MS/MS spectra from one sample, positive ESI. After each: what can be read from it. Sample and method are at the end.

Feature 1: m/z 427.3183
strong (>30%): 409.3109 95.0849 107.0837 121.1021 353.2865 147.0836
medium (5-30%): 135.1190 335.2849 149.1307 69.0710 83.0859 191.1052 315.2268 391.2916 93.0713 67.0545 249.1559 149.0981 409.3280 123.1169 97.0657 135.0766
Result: Losses from the precursor: H2O to 409.3109. Small ions: 123.1169 C9H15+, 121.1021 C9H13+, 97.0657 C6H9O+, 93.0713 C7H9+, 83.0859 C6H11+, 69.0710 C5H9+, 67.0545 C5H7+. Ranked ion formulas (unconfirmed): C26H44NaO3+ 0.32. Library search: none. Elutes at 8.5 min.

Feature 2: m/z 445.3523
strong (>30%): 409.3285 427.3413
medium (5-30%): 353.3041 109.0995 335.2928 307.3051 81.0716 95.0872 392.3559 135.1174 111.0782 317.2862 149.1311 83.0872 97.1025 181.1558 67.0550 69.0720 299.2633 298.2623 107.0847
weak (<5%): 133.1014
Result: Ion formula probably C25H49O6+. This ion alone may not settle the call. Elutes at 8.5 min.

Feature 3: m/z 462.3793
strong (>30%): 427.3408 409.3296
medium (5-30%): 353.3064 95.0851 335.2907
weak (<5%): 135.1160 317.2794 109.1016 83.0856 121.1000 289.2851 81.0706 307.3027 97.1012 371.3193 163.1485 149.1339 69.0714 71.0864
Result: Likely the lipid MG 22:1;O2 (C25H48O6, [M+NH4]+). Elutes at 8.5 min.
Peaks: 427.3408: C25H47O5+; 409.3296: C25H45O4+; 353.3064: C22H41O3+; 135.1160: C10H15+; 109.1016: C8H13+; 95.0851: C7H11+; 83.0856: C6H11+

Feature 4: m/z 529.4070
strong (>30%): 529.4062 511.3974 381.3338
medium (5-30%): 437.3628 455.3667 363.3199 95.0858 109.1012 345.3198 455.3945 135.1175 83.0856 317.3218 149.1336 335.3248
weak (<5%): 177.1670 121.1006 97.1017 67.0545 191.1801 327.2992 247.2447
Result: Losses from the precursor: H2O to 511.3974. Small ions: 149.1336 C11H17+, 135.1175 C10H15+, 109.1012 C8H13+, 97.1017 C7H13+, 95.0858 C7H11+, 83.0856 C6H11+, 67.0545 C5H7+. No confident formula. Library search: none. Elutes at 8.5 min.

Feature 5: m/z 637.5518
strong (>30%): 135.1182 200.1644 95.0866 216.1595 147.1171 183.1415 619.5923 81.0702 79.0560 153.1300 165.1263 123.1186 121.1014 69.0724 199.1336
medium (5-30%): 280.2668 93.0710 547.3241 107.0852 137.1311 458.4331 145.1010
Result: Ion formula probably C38H73N2O5+. A better scan would help confirm this. Elutes at 8.5 min.
Peaks: 216.1595: C11H22NO3+; 200.1644: C11H22NO2+; 199.1336: C11H19O3+; 147.1171: C11H15+; 145.1010: C11H13+; 135.1182: C10H15+; 121.1014: C9H13+; 107.0852: C8H11+; 95.0866: C7H11+; 93.0710: C7H9+; 81.0702: C6H9+

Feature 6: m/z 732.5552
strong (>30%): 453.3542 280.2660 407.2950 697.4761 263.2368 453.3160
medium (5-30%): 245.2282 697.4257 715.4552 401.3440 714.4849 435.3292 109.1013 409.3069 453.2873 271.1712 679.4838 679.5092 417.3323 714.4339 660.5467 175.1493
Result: Ion formula probably C40H79NO8P+. Likely class: Glycerophospholipids. Elutes at 8.5 min.
Peaks: 679.5092: C40H72O6P+; 409.3069: C21H46O5P+; 407.2950: C21H44O5P+; 401.3440: C27H45O2+; 280.2660: C18H34NO+; 271.1712: C18H23O2+; 263.2368: C18H31O+; 245.2282: C18H29+; 175.1493: C13H19+; 109.1013: C8H13+

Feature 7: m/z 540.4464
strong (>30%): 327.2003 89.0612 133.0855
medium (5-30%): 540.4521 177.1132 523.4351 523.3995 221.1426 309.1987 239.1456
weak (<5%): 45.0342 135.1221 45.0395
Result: Tentatively CCCCCCCCCCCCCCOCCOCCOCCOCCOCCOCCOCCO or a related isomer (C28H58O8, [M+NH4]+). Likely class: Organooxygen compounds. Elutes at 8.6 min.
Chance of each structure for C28H58O8 [M+NH4]+: 57% CCCCCCCCCCCCCCOCCOCCOCCOCCOCCOCCOCCO; 43% not listed
Peaks: 540.4521: precursor; 327.2003: C14H31O8+

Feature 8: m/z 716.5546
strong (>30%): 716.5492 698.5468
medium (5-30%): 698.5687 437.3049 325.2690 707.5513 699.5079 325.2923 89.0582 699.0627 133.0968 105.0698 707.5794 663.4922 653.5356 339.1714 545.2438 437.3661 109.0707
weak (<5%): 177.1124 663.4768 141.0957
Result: Losses from the precursor: H2O to 698.5468. Small ions: 133.0968 C5H13N2O2+, 105.0698 C8H9+. No confident formula. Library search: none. Elutes at 8.6 min.

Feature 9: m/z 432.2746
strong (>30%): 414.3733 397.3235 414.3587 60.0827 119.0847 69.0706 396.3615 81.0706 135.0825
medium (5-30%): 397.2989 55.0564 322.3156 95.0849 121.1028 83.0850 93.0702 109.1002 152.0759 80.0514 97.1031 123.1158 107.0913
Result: Ion formula probably C25H38NO5+. Much of the strong signal is not assigned to this ion. Elutes at 8.6 min.

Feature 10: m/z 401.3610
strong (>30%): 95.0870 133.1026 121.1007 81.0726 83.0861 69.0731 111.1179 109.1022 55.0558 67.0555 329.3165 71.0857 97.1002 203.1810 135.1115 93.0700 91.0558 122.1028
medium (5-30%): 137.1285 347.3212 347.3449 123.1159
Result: Ion formula probably C24H49O4+. Elutes at 8.6 min.
Peaks: 203.1810: C15H23+; 133.1026: C10H13+; 123.1159: C9H15+; 121.1007: C9H13+; 111.1179: C8H15+; 109.1022: C8H13+; 97.1002: C7H13+; 95.0870: C7H11+; 93.0700: C7H9+; 83.0861: C6H11+; 71.0857: C5H11+; 67.0555: C5H7+

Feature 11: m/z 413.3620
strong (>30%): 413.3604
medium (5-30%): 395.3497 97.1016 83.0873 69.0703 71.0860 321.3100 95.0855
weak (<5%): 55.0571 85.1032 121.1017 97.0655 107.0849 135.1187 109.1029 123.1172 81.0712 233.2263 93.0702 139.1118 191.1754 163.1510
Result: The ion is C25H49O4+. Elutes at 8.6 min.
Peaks: 413.3604: precursor; 139.1118: C9H15O+; 123.1172: C9H15+; 121.1017: C9H13+; 107.0849: C8H11+; 97.1016: C7H13+; 97.0655: C6H9O+; 95.0855: C7H11+; 93.0702: C7H9+; 81.0712: C6H9+; 71.0860: C5H11+; 69.0703: C5H9+

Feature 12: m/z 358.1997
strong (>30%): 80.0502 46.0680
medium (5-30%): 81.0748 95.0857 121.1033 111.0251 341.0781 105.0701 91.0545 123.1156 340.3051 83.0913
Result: Small ions: 105.0701 C8H9+, 95.0857 C7H11+, 91.0545 C7H7+, 80.0502 C5H6N+. No confident formula. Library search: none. Elutes at 8.6 min.

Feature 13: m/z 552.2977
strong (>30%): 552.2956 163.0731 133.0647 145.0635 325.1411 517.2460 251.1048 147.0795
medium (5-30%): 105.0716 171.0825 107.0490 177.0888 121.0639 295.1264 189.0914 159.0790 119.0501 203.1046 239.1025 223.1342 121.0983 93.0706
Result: Ion formula probably C32H42NO7+. A better scan would help confirm this. Elutes at 8.6 min.

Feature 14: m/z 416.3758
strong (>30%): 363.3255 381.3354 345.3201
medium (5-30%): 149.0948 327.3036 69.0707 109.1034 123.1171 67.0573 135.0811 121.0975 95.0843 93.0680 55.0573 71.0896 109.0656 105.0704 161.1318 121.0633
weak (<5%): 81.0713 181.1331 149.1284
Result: Ion formula probably C24H50NO4+. A better scan would help confirm this. Elutes at 8.6 min.
Chance of each structure for C24H46O4 [M+NH4]+: 5% CCCCCCCCCCCCCCCCC(C)(O)CC1(C)OC(=O)CC1O; 4% Dilauroyl peroxide, CCCCCCCCCCCC(=O)OOC(=O)CCCCCCCCCCC; 4% 4,5-dioctyloctanedioic acid, CCCCCCCCC(CCC(=O)O)C(CCCCCCCC)CCC(=O)O; 4% 7,16-dimethyldocosanedioic acid, CC(CCCCCCCCC(C)CCCCCC(=O)O)CCCCCC(=O)O; 83% not listed
Peaks: 381.3354: C24H45O3+; 363.3255: C24H43O2+; 327.3036: C24H39+; 161.1318: C12H17+; 135.0811: C9H11O+; 123.1171: C9H15+; 109.0656: C7H9O+; 105.0704: C8H9+; 81.0713: C6H9+; 69.0707: C5H9+

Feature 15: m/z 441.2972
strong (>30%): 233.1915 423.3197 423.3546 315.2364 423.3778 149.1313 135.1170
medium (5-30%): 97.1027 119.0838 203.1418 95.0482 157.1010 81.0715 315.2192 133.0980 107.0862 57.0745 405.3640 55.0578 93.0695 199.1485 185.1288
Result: Small ions: 135.1170 C10H15+, 107.0862 C8H11+, 97.1027 C7H13+. No confident formula. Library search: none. Elutes at 8.6 min.

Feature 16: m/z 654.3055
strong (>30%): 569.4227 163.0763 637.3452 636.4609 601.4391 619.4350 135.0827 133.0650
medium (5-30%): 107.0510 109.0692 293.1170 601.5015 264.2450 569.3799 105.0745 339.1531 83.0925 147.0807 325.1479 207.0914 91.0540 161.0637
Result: Ion formula probably C39H44NO8+. Elutes at 8.6 min.

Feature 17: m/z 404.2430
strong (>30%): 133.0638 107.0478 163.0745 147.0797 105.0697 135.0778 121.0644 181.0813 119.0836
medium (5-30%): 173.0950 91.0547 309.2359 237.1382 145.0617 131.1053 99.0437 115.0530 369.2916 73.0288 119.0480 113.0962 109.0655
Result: Small ions: 105.0697 C8H9+, 91.0547 C7H7+, 73.0288 C3H5O2+. Possible markers: 91.0547 (benzyl or tropylium). No confident formula. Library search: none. Elutes at 8.6 min.

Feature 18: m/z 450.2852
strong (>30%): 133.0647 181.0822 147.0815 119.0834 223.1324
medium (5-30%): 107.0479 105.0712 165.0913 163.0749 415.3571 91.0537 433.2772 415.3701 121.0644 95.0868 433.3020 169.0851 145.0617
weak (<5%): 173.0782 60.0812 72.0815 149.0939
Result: Likely formula C25H36O6 ([M+NH4]+, ion C25H40NO6+). Elutes at 8.6 min.
Chance of each structure for C25H36O6 [M+NH4]+: 15% COCC(O)COc1ccc(C(C)(C)c2ccc(OCC(O)COC(C)C)cc2)cc1; 8% CC(C)OCC(O)COc1ccc(Cc2ccc(OCC(O)COC(C)C)cc2)cc1 (in silico); 77% not listed
Peaks: 223.1324: C13H19O3+; 169.0851: C9H13O3+; 165.0913: C10H13O2+; 163.0749: C10H11O2+; 147.0815: C10H11O+; 133.0647: C9H9O+; 121.0644: C8H9O+; 105.0712: C8H9+; 95.0868: C7H11+; 91.0537: C7H7+

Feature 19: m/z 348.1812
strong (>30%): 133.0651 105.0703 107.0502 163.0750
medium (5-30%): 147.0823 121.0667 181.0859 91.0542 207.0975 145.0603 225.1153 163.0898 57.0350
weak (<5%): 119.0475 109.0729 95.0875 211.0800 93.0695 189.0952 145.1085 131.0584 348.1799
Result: Likely formula C19H22O5 ([M+NH4]+, ion C19H26NO5+). Elutes at 8.6 min.
Chance of each structure for C19H22O5 [M+NH4]+: 14% OCC(O)COc1ccc(Cc2ccc(OCC3CO3)cc2)cc1; 6% OCC(O)COc1ccccc1Cc1ccccc1OCC1CO1; 5% OCC(O)COc1ccccc1Cc1ccc(OCC2CO2)cc1; 75% not listed
Peaks: 348.1799: precursor; 181.0859: C10H13O3+; 163.0750: C10H11O2+; 133.0651: C9H9O+; 107.0502: C7H7O+; 105.0703: C8H9+; 91.0542: C7H7+

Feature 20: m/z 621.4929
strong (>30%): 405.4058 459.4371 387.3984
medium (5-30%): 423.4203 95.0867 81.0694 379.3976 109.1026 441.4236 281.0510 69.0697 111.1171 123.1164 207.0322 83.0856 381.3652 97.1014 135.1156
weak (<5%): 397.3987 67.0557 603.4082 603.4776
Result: Small ions: 111.1171 C8H15+, 109.1026 C8H13+, 97.1014 C7H13+, 95.0867 C7H11+, 83.0856 C6H11+, 69.0697 C5H9+. No confident formula. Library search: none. Elutes at 8.6 min.

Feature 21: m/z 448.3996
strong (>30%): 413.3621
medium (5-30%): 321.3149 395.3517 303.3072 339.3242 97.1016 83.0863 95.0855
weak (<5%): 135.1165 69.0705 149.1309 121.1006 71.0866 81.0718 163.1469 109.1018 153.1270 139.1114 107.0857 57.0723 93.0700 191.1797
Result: Tentatively the lipid MG 22:0;O (C25H50O5, [M+NH4]+). Elutes at 8.6 min.
Peaks: 413.3621: C25H49O4+; 395.3517: C25H47O3+; 339.3242: C22H43O2+; 321.3149: C22H41O+; 303.3072: C22H39+; 135.1165: C10H15+; 121.1006: C9H13+; 97.1016: C7H13+; 95.0855: C7H11+; 83.0863: C6H11+; 69.0705: C5H9+

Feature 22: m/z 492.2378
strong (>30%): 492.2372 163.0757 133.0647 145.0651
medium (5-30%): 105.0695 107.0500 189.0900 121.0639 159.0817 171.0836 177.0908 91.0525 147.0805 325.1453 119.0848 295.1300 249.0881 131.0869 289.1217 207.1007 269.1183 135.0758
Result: Likely formula C29H30O6 ([M+NH4]+, ion C29H34NO6+). Elutes at 8.6 min.
Chance of each structure for C29H30O6 [M+NH4]+: 9% c1ccc(OCC2CO2)c(Cc2cccc(Cc3ccccc3OCC3CO3)c2OCC2CO2)c1; 6% CC(c1ccc(OCC2CO2)cc1)(c1ccc(OCC2CO2)cc1)c1ccc(OCC2CO2)cc1; 4% c1cc(OCC2CO2)ccc1Cc1ccc(Cc2ccc(OCC3CO3)cc2)c(OCC2CO2)c1; 81% not listed
Peaks: 492.2372: precursor; 325.1453: C20H21O4+; 289.1217: C20H17O2+; 269.1183: C17H17O3+; 207.1007: C12H15O3+; 177.0908: C11H13O2+; 163.0757: C10H11O2+; 159.0817: C11H11O+; 147.0805: C10H11O+; 145.0651: C10H9O+; 133.0647: C9H9O+; 131.0869: C10H11+; 121.0639: C8H9O+; 119.0848: C9H11+; 107.0500: C7H7O+; 105.0695: C8H9+

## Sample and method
Source given for the study: unidentified soil organisms
Mass spectrometer: TripleTOF 5600
Method: positive mode, TripleTOF 5600
Material: soil
Project: Nitrogen deposition soil samples
Repository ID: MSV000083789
